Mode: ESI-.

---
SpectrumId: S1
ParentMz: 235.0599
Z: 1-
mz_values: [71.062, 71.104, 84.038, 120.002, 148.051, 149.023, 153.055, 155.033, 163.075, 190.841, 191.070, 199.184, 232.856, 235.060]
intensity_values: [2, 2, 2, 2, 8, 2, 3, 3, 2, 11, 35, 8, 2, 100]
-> Tentative composition C12H11O5-. Retention time: 1.3 min. Energy setting: 30.
Peak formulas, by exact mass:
  149.023: C8H5O3-
  153.055: C8H9O3-
  155.033: C7H7O4-
  163.075: C10H11O2-
  191.070: C11H11O3-
  235.060: C12H11O5- precursor

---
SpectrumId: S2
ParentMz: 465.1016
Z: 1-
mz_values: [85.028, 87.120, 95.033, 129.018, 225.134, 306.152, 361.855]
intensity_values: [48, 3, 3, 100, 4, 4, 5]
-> Formula candidates: C21H21O12- (score 0.84, explains 78%). Top candidate: [M-H]- of C21H22O12. If C21H21O12-: fragment formulas: 129.018 C5H5O4-, 85.028 C4H5O2-. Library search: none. Retention time: 1.8 min. Energy setting: 30.

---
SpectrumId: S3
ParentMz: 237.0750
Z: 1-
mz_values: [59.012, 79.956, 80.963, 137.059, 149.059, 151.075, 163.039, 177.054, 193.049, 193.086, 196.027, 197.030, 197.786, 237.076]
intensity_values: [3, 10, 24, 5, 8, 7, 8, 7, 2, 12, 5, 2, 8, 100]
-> Ion formula C12H13O5-; adduct and structure open. Retention time: 1.5 min. Energy setting: 30.
Peak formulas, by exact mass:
  59.012: C2H3O2-
  137.059: C8H9O2-
  149.059: C9H9O2-
  151.075: C9H11O2-
  163.039: C9H7O3-
  177.054: C10H9O3-
  193.049: C10H9O4-
  193.086: C11H13O3-
  237.076: C12H13O5- precursor

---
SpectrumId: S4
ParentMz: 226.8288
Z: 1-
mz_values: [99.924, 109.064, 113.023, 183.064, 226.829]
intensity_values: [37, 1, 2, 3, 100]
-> Likely inorganic or metal-containing ion. Retention time: 1.3 min. Energy setting: 30.

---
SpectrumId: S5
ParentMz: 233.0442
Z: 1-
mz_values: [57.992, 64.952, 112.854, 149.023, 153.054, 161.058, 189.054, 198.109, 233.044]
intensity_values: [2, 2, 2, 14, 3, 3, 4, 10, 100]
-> Tentative composition C12H9O5-. Retention time: 1.4 min. Energy setting: 30.
Candidates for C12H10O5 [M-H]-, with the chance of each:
  Phloroglucide, Oc1cc(O)cc(-c2c(O)cc(O)cc2O)c1 22%
  Coryoctalactone D, CC1=CC(=O)c2c(O)cc(O)cc2CC(=O)O1 12%
  none of these 66%
Peak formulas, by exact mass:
  149.023: C8H5O3-
  161.058: C10H9O2-
  189.054: C11H9O3-
  233.044: C12H9O5- precursor

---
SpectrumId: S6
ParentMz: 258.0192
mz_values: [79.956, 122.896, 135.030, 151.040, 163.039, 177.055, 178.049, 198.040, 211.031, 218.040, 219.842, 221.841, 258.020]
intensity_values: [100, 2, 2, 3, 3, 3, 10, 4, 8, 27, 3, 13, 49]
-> Likely inorganic or metal-containing ion. Retention time: 2.0 min. Energy setting: 30.

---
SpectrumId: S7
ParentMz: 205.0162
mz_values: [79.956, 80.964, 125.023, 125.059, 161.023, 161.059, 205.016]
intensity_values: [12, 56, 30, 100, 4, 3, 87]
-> Neutral losses: SO3 to 125.059. Formula candidates: C7H9O5S- (score 0.83, explains 87%). Top candidate: [M-H]- of C7H10O5S. If C7H9O5S-: peaks explained: 125.059 C7H9O2-, 125.023 C6H5O3-, 80.964 HO3S-. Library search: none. Retention time: 1.5 min. Energy setting: 30.

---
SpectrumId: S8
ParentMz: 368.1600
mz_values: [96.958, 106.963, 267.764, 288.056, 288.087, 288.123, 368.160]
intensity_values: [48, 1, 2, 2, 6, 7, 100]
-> Tentatively dehydroepiandrosterone sulfate, CC12CCC3C(CC=C4CC(OS(=O)(=O)O)CCC43C)C1CCC2=O (C19H28O5S, [M-H]-). Class: Steroids and steroid derivatives. The selected precursor is its M+1 isotope peak. Retention time: 1.4 min. Energy setting: 30.

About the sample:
Species: Homo sapiens
Mass spectrometer: Thermo Q Exactive Plus Orbitrap
Material: jejunum lumen supernatant
Time: time point 13
Method: HILIC, negative mode
Run details: factor: Time point 13
Study: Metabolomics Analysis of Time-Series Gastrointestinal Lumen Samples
